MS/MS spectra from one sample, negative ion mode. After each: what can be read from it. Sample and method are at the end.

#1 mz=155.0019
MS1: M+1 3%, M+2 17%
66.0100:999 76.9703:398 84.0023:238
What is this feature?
Ion formula probably C3H7O5S-. This scan alone may not settle the call. RT 0.5 min. Energy setting: 77.

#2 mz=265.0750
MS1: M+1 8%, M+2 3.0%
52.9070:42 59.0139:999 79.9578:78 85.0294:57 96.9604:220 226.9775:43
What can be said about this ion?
Ion formula probably C10H17O6S-. This scan alone may not settle the call. Confidence 0.87. RT 0.5 min. Energy setting: 77.
Fragment ions: m/z 96.9604 HO4S-; m/z 85.0294 C4H5O2-; m/z 59.0139 C2H3O2-

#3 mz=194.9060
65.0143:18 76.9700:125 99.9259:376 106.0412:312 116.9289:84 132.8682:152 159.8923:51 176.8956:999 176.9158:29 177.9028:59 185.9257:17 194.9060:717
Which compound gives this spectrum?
Likely inorganic or metal-containing ion. Confidence 0.80. RT 0.5 min. Energy setting: 77.

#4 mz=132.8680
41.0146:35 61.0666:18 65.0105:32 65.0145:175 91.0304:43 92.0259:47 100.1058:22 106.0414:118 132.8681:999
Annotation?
Formula: undetermined. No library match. RT 0.5 min. Energy setting: 77.

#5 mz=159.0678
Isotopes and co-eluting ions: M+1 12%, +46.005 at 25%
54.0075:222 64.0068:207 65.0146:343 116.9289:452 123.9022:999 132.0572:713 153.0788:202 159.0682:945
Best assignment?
Composition C8H7N4-; not identified further. This scan alone may not settle the call. RT 0.6 min. Energy setting: 77.

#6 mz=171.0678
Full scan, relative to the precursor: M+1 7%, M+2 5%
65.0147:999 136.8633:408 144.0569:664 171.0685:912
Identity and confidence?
C9H7N4-; most likely C9H8N4 as [M-H]-. No structure assigned. Confidence 0.85. RT 0.6 min. Energy setting: 77.
Possible structures for C9H8N4 [M-H]- (probability): 2-(2-phenylhydrazinyl)propanedinitrile, N#CC(C#N)NNc1ccccc1 7%; CC(CC(C#N)C#N)C(C#N)C#N (in silico) 7%; 2-ethylpropane-1,1,3,3-tetracarbonitrile, CCC(C(C#N)C#N)C(C#N)C#N 6%; other 80%
Fragment ions: m/z 171.0685 C9H7N4- (precursor); m/z 144.0569 C8H6N3-; m/z 65.0147 C3HN2-

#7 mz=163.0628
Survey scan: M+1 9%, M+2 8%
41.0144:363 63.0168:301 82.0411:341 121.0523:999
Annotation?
C7H7N4O-; most likely C7H8N4O as [M-H]-. No structure assigned. Confidence 0.84. RT 0.6 min. Energy setting: 77.
Fragment ions: m/z 121.0523 C5H5N4-; m/z 82.0411 C3H4N3-

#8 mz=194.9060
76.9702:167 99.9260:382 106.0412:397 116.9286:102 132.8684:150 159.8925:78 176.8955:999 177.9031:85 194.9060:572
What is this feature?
Likely inorganic or metal-containing ion. Confidence 0.80. RT 0.6 min. Energy setting: 77.

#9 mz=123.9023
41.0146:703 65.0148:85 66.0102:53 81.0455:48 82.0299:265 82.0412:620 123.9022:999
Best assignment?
Formula: undetermined. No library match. RT 0.6 min. Energy setting: 77.

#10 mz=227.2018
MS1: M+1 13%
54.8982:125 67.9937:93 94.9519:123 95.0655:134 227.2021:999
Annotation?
Composition C14H27O2-; not identified further. RT 0.6 min. Energy setting: 77.

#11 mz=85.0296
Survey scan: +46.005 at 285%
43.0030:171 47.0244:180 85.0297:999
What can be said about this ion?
Ion formula probably C4H5O2-. This scan alone may not settle the call. RT 0.6 min. Energy setting: 77.

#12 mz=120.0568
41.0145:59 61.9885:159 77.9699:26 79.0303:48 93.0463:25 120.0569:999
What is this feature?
Composition C6H6N3-; not identified further. RT 0.6 min. Energy setting: 77.

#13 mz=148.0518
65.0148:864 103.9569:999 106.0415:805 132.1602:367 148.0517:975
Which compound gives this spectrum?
C7H6N3O-; most likely C7H7N3O as [M-H]-. No structure assigned. Confidence 0.95. RT 0.6 min. Energy setting: 77.
Possible structures for C7H7N3O [M-H]- (probability): 5-methyl-1H-pyrazolo[1,5-a]pyrimidin-7-one, Cc1cc(=O)n2[nH]ccc2n1 9%; 4-amino-6-methyl-2-oxo-1H-pyridine-3-carbonitrile, Cc1cc(N)c(C#N)c(=O)[nH]1 3%; other 88%
Fragment ions: m/z 148.0517 C7H6N3O- (precursor); m/z 106.0415 C5H4N3-; m/z 65.0148 C3HN2-

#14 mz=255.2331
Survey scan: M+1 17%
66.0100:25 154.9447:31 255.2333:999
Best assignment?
Composition C16H31O2-; not identified further. This scan alone may not settle the call. RT 0.6 min. Energy setting: 77.

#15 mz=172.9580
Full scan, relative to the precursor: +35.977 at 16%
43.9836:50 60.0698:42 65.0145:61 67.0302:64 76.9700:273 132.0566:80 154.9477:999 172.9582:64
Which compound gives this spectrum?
Ion formula probably C2H5O5S2-. This scan alone may not settle the call. Confidence 0.70. RT 0.6 min. Energy setting: 77.
Fragment ions: m/z 172.9582 C2H5O5S2- (precursor); m/z 154.9477 C2H3O4S2-; m/z 76.9700 CHO2S-

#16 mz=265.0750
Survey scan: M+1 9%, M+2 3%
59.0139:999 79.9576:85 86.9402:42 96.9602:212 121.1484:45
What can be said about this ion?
Ion formula probably C10H17O6S-. This scan alone may not settle the call. Confidence 0.87. RT 0.6 min. Energy setting: 77.
Fragment ions: m/z 96.9602 HO4S-; m/z 59.0139 C2H3O2-

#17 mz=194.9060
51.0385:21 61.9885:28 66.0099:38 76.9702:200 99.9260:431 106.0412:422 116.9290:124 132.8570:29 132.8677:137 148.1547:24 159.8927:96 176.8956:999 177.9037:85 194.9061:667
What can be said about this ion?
Likely inorganic or metal-containing ion. Confidence 0.80. RT 0.6 min. Energy setting: 77.

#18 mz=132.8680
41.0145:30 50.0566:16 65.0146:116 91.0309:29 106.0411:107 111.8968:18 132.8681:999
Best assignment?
Formula: undetermined. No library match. RT 0.6 min. Energy setting: 77.

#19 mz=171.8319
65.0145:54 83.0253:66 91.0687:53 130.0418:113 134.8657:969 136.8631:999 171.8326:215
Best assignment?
Likely inorganic or metal-containing ion. This scan alone may not settle the call. Confidence 0.78. RT 0.6 min. Energy setting: 77.

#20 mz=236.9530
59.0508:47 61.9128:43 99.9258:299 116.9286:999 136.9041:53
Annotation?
Likely inorganic or metal-containing ion. This scan alone may not settle the call. Confidence 0.78. RT 0.6 min. Energy setting: 77.

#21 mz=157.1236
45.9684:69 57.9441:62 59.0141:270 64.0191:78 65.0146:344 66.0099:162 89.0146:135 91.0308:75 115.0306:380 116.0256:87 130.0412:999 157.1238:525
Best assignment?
C9H17O2-; most likely C9H18O2 as [M-H]-. No structure assigned. Some main peaks are unassigned, so the spectrum may be mixed. The spectrum may be mixed. RT 0.6 min. Energy setting: 77.

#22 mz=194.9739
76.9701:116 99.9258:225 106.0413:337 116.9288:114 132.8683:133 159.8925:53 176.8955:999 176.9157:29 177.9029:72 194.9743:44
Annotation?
Likely inorganic or metal-containing ion. Confidence 0.80. The spectrum may be mixed. RT 0.6 min. Energy setting: 77.

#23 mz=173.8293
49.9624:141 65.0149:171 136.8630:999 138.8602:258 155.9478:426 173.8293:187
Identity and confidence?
Likely inorganic or metal-containing ion. Confidence 0.80. The spectrum may be mixed. RT 0.6 min. Energy setting: 77.

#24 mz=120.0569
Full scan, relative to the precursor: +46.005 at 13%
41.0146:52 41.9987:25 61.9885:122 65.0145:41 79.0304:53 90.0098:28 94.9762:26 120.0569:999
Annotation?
Composition C6H6N3-; not identified further. Confidence 0.97. RT 0.6 min. Energy setting: 77.
Fragment ions: m/z 120.0569 C6H6N3- (precursor); m/z 90.0098 C4N3-; m/z 79.0304 C4H3N2-; m/z 65.0145 C3HN2-

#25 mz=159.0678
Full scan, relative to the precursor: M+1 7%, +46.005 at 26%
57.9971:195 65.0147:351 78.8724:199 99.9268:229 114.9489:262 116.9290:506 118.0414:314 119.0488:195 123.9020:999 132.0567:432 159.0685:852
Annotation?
Ion formula probably C8H7N4-. Some main peaks are unassigned, so the spectrum may be mixed. RT 0.6 min. Energy setting: 77.

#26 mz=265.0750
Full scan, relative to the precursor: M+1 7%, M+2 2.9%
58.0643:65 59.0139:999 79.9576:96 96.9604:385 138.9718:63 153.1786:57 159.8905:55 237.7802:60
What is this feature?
Ion formula probably C10H17O6S-. This scan alone may not settle the call. Confidence 0.83. RT 0.6 min. Energy setting: 77.
Fragment ions: m/z 96.9604 HO4S-; m/z 59.0139 C2H3O2-

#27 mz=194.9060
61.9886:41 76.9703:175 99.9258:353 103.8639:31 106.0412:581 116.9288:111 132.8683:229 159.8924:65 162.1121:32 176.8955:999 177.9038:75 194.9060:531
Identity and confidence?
Likely inorganic or metal-containing ion. Confidence 0.80. RT 0.7 min. Energy setting: 77.

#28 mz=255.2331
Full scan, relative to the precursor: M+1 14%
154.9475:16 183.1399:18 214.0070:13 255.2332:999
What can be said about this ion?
Composition C16H31O2-; not identified further. Possibly formed in the source. RT 0.7 min. Energy setting: 77.

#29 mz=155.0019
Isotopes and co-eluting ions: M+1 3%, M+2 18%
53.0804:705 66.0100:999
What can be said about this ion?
Composition C3H7O5S-; not identified further. This scan alone may not settle the call. RT 0.7 min. Energy setting: 77.

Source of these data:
Source: Escherichia coli
MS platform: Thermo Orbitrap Exploris 240
Time: 4 h
Strain: clinical isolate
Material: bacterial cell pellet
Treatment: untreated growth control
Title: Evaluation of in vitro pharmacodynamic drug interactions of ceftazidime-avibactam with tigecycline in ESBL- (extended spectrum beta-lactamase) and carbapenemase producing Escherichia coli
